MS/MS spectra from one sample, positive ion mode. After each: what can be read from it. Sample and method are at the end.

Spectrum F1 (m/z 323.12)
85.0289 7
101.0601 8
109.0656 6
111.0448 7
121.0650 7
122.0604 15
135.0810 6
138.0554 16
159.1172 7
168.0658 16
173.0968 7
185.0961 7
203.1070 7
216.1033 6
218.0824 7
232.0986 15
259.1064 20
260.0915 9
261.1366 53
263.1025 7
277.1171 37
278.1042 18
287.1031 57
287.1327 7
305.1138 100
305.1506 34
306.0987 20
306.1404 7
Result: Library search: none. No confident formula. Low-mass fragments fit 168.0658 C8H10NO3+, 159.1172 C12H15+, 138.0554 C7H8NO2+, 135.0810 C9H11O+, 122.0604 C7H8NO+, 121.0650 C8H9O+, 101.0601 C5H9O2+, 85.0289 C4H5O2+. RT 2.0 min.

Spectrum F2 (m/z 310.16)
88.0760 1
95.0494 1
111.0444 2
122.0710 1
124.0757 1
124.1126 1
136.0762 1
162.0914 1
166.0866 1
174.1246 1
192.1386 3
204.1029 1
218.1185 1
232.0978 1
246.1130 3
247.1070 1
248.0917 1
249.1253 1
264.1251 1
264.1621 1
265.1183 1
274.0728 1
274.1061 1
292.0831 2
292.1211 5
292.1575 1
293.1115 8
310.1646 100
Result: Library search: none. No confident formula. Low-mass fragments fit 166.0866 C9H12NO2+, 136.0762 C8H10NO+, 124.1126 C8H14N+, 124.0757 C7H10NO+, 122.0710 C6H8N3+, 111.0444 C6H7O2+, 95.0494 C6H7O+, 88.0760 C4H10NO+. RT 2.0 min.

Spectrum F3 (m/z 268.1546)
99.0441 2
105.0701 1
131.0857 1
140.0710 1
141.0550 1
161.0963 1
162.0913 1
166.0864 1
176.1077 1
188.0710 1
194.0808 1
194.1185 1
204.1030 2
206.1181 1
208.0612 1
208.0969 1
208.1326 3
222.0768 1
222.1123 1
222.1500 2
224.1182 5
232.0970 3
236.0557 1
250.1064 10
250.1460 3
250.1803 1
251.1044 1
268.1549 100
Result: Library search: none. No confident formula. Low-mass fragments fit 141.0550 C7H9O3+, 140.0710 C7H10NO2+, 131.0857 C10H11+, 105.0701 C8H9+, 99.0441 C5H7O2+. RT 2.0 min.

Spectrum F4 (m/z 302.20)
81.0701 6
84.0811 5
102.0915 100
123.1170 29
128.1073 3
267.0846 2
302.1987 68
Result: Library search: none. No confident formula. Low-mass fragments fit 123.1170 C9H15+, 102.0915 C5H12NO+, 81.0701 C6H9+. RT 2.0 min.

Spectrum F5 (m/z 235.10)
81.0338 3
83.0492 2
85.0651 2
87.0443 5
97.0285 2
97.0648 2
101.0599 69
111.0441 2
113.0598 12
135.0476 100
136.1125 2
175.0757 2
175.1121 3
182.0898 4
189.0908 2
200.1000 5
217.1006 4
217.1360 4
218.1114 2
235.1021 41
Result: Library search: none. No confident formula. Low-mass fragments fit 113.0598 C6H9O2+, 101.0599 C5H9O2+. RT 2.0 min.

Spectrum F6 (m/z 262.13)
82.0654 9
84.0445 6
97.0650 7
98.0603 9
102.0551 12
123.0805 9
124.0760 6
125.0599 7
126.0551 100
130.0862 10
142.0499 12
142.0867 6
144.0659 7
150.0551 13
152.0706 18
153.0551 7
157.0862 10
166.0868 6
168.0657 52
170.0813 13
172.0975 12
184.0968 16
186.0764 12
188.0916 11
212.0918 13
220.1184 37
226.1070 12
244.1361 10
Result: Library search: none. No confident formula. Low-mass fragments fit 172.0975 C8H14NO3+, 170.0813 C8H12NO3+, 157.0862 C8H13O3+, 144.0659 C6H10NO3+, 142.0867 C7H12NO2+, 142.0499 C6H8NO3+, 130.0862 C6H12NO2+, 126.0551 C6H8NO2+, 125.0599 C7H9O2+, 124.0760 C7H10NO+, 123.0805 C8H11O+, 102.0551 C4H8NO2+, 98.0603 C5H8NO+, 97.0650 C6H9O+, 84.0445 C4H6NO+, 82.0654 C5H8N+. RT 2.0 min.

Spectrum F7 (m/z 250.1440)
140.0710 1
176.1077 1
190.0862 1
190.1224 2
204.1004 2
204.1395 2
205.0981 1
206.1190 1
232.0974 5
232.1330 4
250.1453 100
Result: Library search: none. No confident formula. Low-mass fragments fit 140.0710 C7H10NO2+. RT 2.0 min.

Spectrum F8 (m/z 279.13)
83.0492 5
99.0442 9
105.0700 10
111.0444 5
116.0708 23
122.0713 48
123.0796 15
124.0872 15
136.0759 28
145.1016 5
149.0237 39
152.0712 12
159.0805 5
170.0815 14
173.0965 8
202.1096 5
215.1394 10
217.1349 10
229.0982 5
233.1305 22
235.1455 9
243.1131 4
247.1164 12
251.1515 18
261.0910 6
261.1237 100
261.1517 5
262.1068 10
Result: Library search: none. No confident formula. Low-mass fragments fit 170.0815 C8H12NO3+, 136.0759 C8H10NO+, 116.0708 C5H10NO2+, 111.0444 C6H7O2+, 105.0700 C8H9+, 99.0442 C5H7O2+. Commonly read as 136.0759 (tyrosine immonium), though other structures fit. RT 2.0 min.

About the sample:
Source given for the study: environmental samples
Acquired on: Q Exactive
This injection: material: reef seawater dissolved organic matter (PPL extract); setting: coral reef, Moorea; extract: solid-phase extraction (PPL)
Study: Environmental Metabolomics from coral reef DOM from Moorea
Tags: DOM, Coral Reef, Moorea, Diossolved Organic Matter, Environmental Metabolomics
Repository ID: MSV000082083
